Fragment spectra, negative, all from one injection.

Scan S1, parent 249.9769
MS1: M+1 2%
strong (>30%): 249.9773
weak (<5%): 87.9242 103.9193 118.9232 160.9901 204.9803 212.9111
Likely inorganic or metal-containing ion. Elutes at 1 s. Collision energy 30.

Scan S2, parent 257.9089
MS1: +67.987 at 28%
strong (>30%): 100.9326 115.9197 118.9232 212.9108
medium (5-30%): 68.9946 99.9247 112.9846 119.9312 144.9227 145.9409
Likely inorganic or metal-containing ion. Elutes at 1 s. Collision energy 30.

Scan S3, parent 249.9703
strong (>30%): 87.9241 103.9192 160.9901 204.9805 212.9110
Likely inorganic or metal-containing ion. The spectrum may be mixed. Elutes at 1 s. Collision energy 30.

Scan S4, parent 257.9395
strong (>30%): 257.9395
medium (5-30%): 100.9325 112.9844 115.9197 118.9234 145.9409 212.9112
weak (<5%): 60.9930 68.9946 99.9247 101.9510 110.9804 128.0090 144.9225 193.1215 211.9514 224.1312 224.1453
Likely inorganic or metal-containing ion. The spectrum may be mixed. Elutes at 2 s. Collision energy 30.

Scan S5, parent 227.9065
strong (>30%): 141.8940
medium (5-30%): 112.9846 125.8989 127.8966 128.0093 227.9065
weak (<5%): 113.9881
Likely inorganic or metal-containing ion. Elutes at 4 s. Collision energy 30.

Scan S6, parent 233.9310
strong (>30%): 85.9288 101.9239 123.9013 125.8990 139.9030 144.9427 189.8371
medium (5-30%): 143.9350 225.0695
Likely inorganic or metal-containing ion. Elutes at 5 s. Collision energy 30.

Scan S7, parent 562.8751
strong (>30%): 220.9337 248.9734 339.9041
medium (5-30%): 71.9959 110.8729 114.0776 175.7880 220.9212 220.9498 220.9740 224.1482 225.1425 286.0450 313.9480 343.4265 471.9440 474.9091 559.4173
Likely inorganic or metal-containing ion. Elutes at 5 s. Collision energy 30.

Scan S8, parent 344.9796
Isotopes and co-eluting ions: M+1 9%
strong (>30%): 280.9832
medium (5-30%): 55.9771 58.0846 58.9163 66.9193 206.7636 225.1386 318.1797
Likely inorganic or metal-containing ion. Elutes at 6 s. Collision energy 30.

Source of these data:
Mass spectrometer: Thermo Q Exactive HF-X Orbitrap
Method: reversed phase C30, polarity switching
Run type: pooled QC
Sample: material: Blood (plasma); sec fraction: QC Pool; sample source: Plasma VLDL Fraction; chromatography: Reversed phase; Thermo Accucore C30 (150 x 2.1 mm, 2.6 µm)
Dataset: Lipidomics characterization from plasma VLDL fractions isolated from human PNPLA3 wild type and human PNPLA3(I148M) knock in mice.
